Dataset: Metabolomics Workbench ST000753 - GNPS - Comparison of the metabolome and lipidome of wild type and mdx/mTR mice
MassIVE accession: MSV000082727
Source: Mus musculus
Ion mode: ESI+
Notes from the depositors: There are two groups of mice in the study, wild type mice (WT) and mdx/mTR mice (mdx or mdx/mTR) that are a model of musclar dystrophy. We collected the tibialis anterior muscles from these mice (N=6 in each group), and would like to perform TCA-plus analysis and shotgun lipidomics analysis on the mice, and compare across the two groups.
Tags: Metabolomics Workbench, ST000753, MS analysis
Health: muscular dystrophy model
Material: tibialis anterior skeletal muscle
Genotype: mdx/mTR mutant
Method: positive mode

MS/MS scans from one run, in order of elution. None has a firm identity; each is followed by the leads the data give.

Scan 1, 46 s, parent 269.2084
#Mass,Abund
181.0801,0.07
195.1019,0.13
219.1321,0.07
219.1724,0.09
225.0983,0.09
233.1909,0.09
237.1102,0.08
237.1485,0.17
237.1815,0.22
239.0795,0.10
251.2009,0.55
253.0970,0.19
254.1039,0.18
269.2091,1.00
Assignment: Losses from the precursor: CH4O to 237.1815. No formula scored well. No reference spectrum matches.

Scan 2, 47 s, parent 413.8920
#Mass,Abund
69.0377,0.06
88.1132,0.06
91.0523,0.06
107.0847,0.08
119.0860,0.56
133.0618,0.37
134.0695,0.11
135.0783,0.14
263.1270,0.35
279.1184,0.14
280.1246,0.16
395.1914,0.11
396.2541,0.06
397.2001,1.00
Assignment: Small ions: 119.0860 C9H11+, 107.0847 C8H11+. No formula scored well. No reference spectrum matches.

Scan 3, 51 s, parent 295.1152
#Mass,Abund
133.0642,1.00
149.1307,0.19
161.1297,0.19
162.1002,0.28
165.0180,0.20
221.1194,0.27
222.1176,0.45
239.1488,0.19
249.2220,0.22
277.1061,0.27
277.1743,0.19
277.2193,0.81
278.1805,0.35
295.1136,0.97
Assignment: No formula scored well. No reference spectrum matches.

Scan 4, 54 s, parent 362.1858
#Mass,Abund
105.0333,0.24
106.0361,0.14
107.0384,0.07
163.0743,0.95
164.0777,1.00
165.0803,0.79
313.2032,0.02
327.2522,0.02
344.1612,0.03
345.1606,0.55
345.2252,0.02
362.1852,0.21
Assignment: No formula scored well. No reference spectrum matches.

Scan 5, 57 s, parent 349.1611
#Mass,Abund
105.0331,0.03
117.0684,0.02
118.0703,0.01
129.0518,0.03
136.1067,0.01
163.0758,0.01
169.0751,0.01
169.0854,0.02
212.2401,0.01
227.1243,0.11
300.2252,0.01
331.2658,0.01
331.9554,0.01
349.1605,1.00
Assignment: Candidate ion formulas, none certain: C14H25N2O8+ (48% of fragment height). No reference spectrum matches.

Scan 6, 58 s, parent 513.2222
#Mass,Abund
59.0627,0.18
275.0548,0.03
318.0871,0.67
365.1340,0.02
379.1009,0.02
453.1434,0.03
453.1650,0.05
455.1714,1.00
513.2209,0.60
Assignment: Candidate ion formulas, none certain: C27H33N2O8+ (77% of fragment height). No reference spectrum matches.

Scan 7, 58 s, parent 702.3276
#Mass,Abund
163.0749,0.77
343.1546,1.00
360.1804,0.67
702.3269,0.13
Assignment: [2M+NH4]+ of C20H22O5; best candidate, uncertain: Di(propylene glycol) dibenzoate, CC(COCC(C)OC(=O)c1ccccc1)OC(=O)c1ccccc1. This ion alone may not settle the call. Estimated probability 0.52.
Peak assignments: 163.0749 = C10H11O2+ | 343.1546 = C20H23O5+ | 360.1804 = C20H26NO5+ | 702.3269 = C40H48NO10+ precursor

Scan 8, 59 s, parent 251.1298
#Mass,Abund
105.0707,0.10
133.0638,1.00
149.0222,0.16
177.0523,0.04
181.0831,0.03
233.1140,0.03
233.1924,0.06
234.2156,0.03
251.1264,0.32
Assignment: Candidate ion formulas, none certain: C15H15N4+ (24% of fragment height). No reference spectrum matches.

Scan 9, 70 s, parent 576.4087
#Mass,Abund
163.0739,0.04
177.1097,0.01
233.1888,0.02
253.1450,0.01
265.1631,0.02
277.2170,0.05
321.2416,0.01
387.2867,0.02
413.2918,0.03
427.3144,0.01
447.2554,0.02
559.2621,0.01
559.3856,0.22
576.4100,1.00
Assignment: No formula scored well. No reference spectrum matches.

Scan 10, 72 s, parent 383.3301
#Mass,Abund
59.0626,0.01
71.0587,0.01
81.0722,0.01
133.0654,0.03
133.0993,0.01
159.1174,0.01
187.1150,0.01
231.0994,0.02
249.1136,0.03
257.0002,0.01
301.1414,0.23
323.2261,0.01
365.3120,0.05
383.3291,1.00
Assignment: Best ion formula, uncertain: C27H43O+. The call may need more than this one scan.

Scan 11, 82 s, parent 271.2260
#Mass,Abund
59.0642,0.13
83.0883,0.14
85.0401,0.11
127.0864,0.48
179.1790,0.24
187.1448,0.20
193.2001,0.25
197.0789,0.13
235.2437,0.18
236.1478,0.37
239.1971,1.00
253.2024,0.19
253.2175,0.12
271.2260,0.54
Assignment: Best ion formula, uncertain: C16H31O3+. A better scan would help confirm this. Much of the strong signal is not assigned to this ion.

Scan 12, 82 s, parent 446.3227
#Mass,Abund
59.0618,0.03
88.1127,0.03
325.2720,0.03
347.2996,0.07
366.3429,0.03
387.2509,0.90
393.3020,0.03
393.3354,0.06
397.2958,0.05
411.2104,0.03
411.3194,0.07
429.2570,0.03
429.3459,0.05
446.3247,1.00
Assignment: A weak lead: CAR 18:2, C25H45NO4, [M+Na]+. Estimated probability 0.59.
Peak assignments: 387.2509 = C22H36NaO4+ (C3H9N lost) | 393.3354 = C25H45O3+ (NNaO lost) | 446.3247 = C25H45NNaO4+ precursor

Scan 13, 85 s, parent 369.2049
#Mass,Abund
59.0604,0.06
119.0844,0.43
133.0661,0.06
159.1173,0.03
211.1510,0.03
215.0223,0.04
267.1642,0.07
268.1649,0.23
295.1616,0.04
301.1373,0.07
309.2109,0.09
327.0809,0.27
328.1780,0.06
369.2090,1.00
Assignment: Small ions: 159.1173 C12H15+, 59.0604 C2H7N2+. No formula scored well. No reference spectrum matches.

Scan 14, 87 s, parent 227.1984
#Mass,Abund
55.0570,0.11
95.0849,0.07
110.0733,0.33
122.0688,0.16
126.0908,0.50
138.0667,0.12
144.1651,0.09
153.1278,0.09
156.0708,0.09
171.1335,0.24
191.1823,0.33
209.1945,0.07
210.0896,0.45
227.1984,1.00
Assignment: Small ions: 153.1278 C10H17O+, 95.0849 C7H11+. No formula scored well. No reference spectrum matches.

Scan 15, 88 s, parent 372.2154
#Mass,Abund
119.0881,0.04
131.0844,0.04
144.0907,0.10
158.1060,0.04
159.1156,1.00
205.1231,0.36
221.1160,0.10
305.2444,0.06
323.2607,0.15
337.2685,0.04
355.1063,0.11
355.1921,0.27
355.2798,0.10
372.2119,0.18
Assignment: Best ion formula, uncertain: C22H30NO4+. A better scan would help confirm this. Estimated probability 0.64.
Peak assignments: 131.0844 = C10H11+ | 159.1156 = C12H15+ | 205.1231 = C13H17O2+ | 221.1160 = C13H17O3+

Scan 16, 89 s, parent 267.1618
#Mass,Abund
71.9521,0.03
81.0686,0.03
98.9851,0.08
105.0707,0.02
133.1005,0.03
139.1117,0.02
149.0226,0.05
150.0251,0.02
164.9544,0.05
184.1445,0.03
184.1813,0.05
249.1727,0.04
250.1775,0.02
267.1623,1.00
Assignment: Small ions: 133.1005 C10H13+. No formula scored well. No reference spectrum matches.

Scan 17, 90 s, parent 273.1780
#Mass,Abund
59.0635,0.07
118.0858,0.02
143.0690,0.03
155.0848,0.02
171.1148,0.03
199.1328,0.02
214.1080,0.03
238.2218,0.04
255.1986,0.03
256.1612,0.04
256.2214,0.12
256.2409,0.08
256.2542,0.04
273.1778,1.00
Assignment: Small ions: 118.0858 C5H12NO2+. No formula scored well. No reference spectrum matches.

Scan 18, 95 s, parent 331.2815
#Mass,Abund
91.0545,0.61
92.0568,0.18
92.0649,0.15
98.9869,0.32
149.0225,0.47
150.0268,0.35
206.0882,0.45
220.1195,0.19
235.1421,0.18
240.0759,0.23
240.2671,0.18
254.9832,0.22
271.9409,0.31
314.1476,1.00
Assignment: Small ions: 91.0545 C7H7+. Often a marker: 91.0545 (benzyl or tropylium); isomers are possible. No formula scored well. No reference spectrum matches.

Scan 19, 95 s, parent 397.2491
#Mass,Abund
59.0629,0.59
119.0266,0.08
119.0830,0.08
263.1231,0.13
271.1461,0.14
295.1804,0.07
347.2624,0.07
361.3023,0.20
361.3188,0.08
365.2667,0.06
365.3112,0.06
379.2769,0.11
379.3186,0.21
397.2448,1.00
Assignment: No formula scored well. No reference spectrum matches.

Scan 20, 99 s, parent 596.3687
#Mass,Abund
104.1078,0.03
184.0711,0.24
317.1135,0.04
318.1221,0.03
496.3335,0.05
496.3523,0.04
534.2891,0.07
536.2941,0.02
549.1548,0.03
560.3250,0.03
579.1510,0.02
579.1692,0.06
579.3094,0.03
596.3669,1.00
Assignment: Best ion formula, uncertain: C32H55NO7P+.

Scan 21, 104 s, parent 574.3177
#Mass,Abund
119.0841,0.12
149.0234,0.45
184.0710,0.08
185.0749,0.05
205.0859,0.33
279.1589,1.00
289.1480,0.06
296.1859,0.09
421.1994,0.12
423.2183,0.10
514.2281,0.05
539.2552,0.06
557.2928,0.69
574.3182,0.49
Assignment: Losses from the precursor: NH3 to 557.2928. No formula scored well. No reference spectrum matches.

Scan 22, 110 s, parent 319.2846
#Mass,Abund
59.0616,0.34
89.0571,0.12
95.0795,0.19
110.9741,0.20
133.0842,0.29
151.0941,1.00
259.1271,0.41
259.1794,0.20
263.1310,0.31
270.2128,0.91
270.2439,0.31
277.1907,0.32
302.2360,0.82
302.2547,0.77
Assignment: Best ion formula, uncertain: C18H39O4+. The call may need more than this one scan.

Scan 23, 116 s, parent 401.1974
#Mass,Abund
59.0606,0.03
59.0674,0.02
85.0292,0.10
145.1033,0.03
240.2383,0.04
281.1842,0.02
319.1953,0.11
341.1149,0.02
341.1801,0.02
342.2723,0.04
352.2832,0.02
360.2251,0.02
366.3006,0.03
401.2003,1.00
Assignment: Small ions: 85.0292 C4H5O2+, 59.0606 C2H7N2+. No formula scored well. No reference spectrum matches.

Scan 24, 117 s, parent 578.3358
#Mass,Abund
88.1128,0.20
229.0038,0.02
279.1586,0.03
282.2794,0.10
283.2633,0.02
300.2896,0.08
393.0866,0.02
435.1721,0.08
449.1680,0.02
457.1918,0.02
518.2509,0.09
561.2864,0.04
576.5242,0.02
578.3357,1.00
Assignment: Small ions: 88.1128 C5H14N+. No formula scored well. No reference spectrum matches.

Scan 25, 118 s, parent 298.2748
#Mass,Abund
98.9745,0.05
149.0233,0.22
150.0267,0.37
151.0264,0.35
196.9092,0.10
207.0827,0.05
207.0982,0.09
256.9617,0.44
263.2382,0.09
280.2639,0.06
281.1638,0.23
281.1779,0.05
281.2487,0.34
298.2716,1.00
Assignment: Best ion formula, uncertain: C18H36NO2+.

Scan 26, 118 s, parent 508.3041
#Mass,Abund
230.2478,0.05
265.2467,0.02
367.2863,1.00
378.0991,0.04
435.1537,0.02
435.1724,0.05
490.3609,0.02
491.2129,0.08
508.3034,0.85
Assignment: Best ion formula, uncertain: C24H47NO8P+. A better scan would help confirm this.

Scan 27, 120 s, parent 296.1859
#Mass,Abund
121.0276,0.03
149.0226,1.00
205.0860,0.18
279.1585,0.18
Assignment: [M+NH4]+ of C16H22O4; probably Dibutyl phthalate, CCCCOC(=O)c1ccccc1C(=O)OCCCC or a near isomer. Class: Benzene and substituted derivatives. Estimated probability 0.90.
Ranked candidates for C16H22O4 [M+NH4]+: Dibutyl phthalate, CCCCOC(=O)c1ccccc1C(=O)OCCCC 45% | Diisobutyl phthalate, CC(C)COC(=O)c1ccccc1C(=O)OCC(C)C 3% | not listed 52%
Peak assignments: 149.0226 = C8H5O3+ | 279.1585 = C16H23O4+ (NH3 lost)

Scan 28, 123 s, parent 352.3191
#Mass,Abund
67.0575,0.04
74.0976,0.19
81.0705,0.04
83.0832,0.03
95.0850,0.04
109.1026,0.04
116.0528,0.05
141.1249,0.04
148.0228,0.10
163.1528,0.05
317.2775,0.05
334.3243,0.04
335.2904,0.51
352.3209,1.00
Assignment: Ion formula C22H42NO2+; adduct and structure open. A better scan would help confirm this.

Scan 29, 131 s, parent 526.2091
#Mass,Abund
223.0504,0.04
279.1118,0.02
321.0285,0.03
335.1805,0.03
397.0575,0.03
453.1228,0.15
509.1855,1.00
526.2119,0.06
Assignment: Candidate ion formulas, none certain: C32H29N3NaO3+ (92% of fragment height). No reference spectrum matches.
